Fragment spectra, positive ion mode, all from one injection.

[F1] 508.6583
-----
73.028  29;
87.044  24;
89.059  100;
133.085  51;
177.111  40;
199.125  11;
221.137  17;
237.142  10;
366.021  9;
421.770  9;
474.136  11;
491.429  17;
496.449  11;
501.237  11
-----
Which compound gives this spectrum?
Unassigned. The spectrum may be mixed. Observed at 49 s. CE 35.

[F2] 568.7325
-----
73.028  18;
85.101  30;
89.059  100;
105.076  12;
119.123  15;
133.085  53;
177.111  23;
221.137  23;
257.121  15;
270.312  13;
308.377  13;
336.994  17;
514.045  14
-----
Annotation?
No annotation. The spectrum may be mixed. Observed at 61 s. CE 35.

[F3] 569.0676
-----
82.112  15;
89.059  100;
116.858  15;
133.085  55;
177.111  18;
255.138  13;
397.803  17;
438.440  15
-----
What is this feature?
Unknown. The spectrum may be mixed. Observed at 37 s. CE 35.

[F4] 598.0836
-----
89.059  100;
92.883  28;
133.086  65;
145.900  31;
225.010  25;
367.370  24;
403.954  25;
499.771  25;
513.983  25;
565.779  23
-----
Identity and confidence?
No confident match or formula. The spectrum may be mixed. Observed at 50 s. CE 35.

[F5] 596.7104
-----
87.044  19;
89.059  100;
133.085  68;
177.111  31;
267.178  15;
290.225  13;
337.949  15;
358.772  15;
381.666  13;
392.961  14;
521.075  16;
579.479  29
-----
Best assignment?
Not annotated. The spectrum may be mixed. Observed at 46 s. CE 35.

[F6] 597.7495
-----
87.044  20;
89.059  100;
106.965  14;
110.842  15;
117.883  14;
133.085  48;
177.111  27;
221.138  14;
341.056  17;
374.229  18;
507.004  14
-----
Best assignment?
Not annotated. Observed at 37 s. CE 35.

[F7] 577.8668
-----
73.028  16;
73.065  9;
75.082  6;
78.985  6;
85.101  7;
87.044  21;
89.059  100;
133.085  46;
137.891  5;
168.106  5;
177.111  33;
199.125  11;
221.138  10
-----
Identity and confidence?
Not annotated. The spectrum may be mixed. Observed at 40 s. CE 35.

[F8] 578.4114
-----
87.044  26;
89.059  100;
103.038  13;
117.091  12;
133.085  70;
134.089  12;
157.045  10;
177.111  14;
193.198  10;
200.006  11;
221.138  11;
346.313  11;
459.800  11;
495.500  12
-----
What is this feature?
No annotation. The spectrum may be mixed. Observed at 48 s. CE 35.

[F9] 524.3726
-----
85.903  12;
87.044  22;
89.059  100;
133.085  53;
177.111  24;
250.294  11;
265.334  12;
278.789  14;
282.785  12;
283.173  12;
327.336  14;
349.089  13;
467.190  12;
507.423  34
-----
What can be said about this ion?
Unknown. The spectrum may be mixed. Observed at 42 s. CE 35.

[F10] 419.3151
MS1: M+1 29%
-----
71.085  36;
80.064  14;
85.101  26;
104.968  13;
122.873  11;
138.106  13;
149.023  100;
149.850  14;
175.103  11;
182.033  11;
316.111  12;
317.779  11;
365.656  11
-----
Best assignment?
Tentative composition C26H43O4+. Estimated probability 0.79. Observed at 40 s. CE 35.
Fragment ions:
149.023 C8H5O3+
85.101 C6H13+
71.085 C5H11+

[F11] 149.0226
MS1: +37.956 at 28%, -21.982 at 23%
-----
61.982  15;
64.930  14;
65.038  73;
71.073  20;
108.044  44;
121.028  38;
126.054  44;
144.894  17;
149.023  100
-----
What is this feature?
Ion formula C8H5O3+; adduct and structure open. Observed at 43 s. CE 35.

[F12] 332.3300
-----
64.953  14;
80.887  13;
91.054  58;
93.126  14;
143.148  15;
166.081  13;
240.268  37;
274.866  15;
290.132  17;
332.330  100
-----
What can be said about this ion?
[M]+ of C23H42N; a weak lead is Benzyl-dimethyl-tetradecylammonium, CCCCCCCCCCCCCC[N+](C)(C)Cc1ccccc1 or something close to it. Observed at 62 s. CE 35.

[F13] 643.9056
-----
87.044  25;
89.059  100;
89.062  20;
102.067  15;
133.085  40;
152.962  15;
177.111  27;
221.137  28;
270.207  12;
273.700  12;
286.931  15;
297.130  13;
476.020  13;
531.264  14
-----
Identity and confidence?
Unknown. The spectrum may be mixed. Observed at 57 s. CE 35.

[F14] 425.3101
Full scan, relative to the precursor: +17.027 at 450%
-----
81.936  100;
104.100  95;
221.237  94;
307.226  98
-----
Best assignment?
Tentative composition C21H45O8+. A better scan would help confirm this. Some main peaks are unassigned, so the spectrum may be mixed. Observed at 50 s. CE 35.

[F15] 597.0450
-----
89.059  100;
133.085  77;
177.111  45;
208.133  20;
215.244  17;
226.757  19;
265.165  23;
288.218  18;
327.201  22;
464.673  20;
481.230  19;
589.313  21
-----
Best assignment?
No annotation. Observed at 52 s. CE 35.

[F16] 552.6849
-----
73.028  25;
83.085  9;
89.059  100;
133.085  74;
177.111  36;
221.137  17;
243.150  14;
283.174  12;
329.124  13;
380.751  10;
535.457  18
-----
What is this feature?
Unknown. The spectrum may be mixed. Observed at 35 s. CE 35.

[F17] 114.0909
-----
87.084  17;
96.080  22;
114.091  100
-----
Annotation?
Likely formula C6H11NO ([M+H]+, ion C6H12NO+). A better scan would help confirm this. Estimated probability 0.76. Observed at 41 s. CE 35.
Candidates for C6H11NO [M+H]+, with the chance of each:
Caprolactam, OC1=NCCCCC1 0.32
2-amino-3-methylidenepent-4-en-2-ol, C=CC(=C)C(C)(N)O 0.06
2-methyl-1,2,3,6-tetrahydropyridin-3-ol, CC1NCC=CC1O 0.04
other 0.58
Fragment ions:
114.091 C6H12NO+ (precursor)
96.080 C6H10N+ (loss of H2O)

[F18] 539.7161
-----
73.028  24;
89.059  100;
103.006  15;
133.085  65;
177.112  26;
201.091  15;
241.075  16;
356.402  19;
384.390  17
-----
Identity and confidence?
Unknown. The spectrum may be mixed. Observed at 58 s. CE 35.

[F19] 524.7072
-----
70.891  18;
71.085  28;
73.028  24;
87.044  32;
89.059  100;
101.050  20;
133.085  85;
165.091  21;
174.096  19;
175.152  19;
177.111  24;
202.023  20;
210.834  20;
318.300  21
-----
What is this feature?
Unassigned. The spectrum may be mixed. Observed at 60 s. CE 35.

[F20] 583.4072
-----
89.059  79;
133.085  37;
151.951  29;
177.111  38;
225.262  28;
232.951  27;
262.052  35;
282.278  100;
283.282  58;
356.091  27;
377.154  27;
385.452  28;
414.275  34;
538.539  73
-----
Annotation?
Unassigned. The spectrum may be mixed. Observed at 53 s. CE 35.

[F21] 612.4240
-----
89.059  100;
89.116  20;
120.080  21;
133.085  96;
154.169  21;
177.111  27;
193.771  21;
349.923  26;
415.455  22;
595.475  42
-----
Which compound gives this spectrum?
No confident match or formula. The spectrum may be mixed. Observed at 36 s. CE 35.

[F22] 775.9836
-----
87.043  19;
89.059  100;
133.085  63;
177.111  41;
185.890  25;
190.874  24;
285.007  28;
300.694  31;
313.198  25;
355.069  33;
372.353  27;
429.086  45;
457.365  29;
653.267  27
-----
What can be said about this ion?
Unknown. The spectrum may be mixed. Observed at 38 s. CE 35.

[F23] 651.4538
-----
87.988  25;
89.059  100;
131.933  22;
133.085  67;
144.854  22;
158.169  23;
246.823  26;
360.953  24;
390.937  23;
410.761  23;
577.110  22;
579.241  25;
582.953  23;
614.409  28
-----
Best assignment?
No confident match or formula. Observed at 49 s. CE 35.

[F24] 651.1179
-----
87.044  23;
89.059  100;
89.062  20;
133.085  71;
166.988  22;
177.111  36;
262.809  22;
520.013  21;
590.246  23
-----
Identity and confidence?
Tentative formulas, best first: C20H33N2O18P2+ 0.17. The spectrum may be mixed. Observed at 46 s. CE 35.

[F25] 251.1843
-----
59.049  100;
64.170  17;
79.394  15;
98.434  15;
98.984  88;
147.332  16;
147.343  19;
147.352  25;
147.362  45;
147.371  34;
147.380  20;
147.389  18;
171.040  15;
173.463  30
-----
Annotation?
Tentative composition C12H27O5+. Some main peaks are unassigned, so the spectrum may be mixed. Observed at 44 s. CE 35.

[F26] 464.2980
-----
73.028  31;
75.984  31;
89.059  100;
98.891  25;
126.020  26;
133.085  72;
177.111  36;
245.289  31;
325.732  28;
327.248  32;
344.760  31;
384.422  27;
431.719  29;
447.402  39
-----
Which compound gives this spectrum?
Tentative composition C26H42NO6+. A better scan would help confirm this. Some main peaks are unassigned, so the spectrum may be mixed. The spectrum may be mixed. Observed at 43 s. CE 35.

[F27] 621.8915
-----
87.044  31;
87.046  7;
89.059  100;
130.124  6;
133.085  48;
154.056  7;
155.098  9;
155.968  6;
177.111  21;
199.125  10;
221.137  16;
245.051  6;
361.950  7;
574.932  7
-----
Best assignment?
No confident match or formula. The spectrum may be mixed. Observed at 48 s. CE 35.

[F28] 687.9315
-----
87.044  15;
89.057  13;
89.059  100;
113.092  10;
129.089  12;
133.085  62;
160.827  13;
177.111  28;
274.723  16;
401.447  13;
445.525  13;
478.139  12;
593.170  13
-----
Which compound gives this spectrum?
Not annotated. The spectrum may be mixed. Observed at 38 s. CE 35.

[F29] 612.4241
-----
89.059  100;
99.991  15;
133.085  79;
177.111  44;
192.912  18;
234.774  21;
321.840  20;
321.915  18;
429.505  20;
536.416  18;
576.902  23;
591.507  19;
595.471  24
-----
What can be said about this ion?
No annotation. The spectrum may be mixed. Observed at 63 s. CE 35.

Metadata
Source: Homo sapiens
Instrument: Obitrap ID-X Tribrid
Method: HILIC, positive ESI, metabolomics
Material: tibial bone
Time: 219 days post-mortem
Decomposition stage: Skeletonised
Clinical group: deceased body donor
Study: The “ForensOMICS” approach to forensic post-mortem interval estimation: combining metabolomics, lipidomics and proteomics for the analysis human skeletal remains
